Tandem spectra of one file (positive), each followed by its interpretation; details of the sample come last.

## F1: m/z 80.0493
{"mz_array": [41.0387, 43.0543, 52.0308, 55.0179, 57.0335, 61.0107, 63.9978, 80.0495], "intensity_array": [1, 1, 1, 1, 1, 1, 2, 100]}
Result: Ion formula probably C5H6N+. Retention 188 s. CE 30.

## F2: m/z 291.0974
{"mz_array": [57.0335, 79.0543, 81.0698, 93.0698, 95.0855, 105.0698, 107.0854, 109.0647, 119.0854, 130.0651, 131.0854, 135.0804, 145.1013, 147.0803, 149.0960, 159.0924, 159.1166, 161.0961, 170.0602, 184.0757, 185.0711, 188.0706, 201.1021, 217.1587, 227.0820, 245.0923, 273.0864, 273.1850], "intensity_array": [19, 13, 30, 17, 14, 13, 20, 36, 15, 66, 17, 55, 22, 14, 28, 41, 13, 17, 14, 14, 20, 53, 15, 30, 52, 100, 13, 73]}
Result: Likely Malonyltryptophan, O=C(O)CC(=O)NC(Cc1c[nH]c2ccccc12)C(=O)O or a close isomer (C14H14N2O5, [M+H]+). Confidence 0.77. The spectrum may be mixed. Retention 188 s. CE 30.
Peak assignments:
  273.0864: C14H13N2O4+ loss of H2O
  245.0923: C13H13N2O3+ loss of CH2O2
  227.0820: C13H11N2O2+ loss of CH2O2 + H2O
  201.1021: C12H13N2O+ loss of C2H2O4
  188.0706: C11H10NO2+
  185.0711: C11H9N2O+
  184.0757: C12H10NO+
  170.0602: C11H8NO+
  161.0961: C11H13O+
  159.1166: C12H15+
  159.0924: C10H11N2+
  149.0960: C10H13O+
  147.0803: C10H11O+
  145.1013: C11H13+
  135.0804: C9H11O+
  131.0854: C10H11+
  130.0651: C9H8N+
  119.0854: C9H11+
  109.0647: C7H9O+
  107.0854: C8H11+
  105.0698: C8H9+
  95.0855: C7H11+
  93.0698: C7H9+
  81.0698: C6H9+
  79.0543: C6H7+
  57.0335: C3H5O+
Possible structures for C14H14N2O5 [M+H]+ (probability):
  Malonyltryptophan, O=C(O)CC(=O)NC(Cc1c[nH]c2ccccc12)C(=O)O, p=0.21
  other, p=0.79

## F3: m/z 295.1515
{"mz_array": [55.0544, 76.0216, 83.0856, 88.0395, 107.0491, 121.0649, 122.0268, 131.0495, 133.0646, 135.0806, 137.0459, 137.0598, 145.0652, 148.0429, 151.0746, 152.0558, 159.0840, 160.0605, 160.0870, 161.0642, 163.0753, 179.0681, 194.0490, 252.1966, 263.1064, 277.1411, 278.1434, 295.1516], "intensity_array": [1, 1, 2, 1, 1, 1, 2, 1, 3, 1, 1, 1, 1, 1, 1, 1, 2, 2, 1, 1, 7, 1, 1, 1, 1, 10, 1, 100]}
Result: Ion formula probably C14H24NaO5+. Another ion of the same compound would help confirm this. Confidence 0.77. Retention 189 s. CE 30.
Peak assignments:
  295.1516: precursor
  277.1411: C14H22NaO4+ loss of H2O
  179.0681: C8H12NaO3+
  151.0746: C9H11O2+
  145.0652: C10H9O+
  137.0598: C8H9O2+
  135.0806: C9H11O+
  133.0646: C9H9O+
  131.0495: C9H7O+
  121.0649: C8H9O+
  107.0491: C7H7O+
  83.0856: C6H11+
  55.0544: C4H7+

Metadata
Species: Medicago sativa (alfalfa silage)
Acquired on: Thermo Orbitrap Exploris 120
Treatment: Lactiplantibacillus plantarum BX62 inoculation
Method: positive mode
Material: alfalfa silage
Run details: sample source: BX62 Silage; chromatography: Reversed phase; Phenomenex Kinetex HILIC (50 x 2.1 mm, 2.6 μm); factor: BX62 inoculation
Dataset: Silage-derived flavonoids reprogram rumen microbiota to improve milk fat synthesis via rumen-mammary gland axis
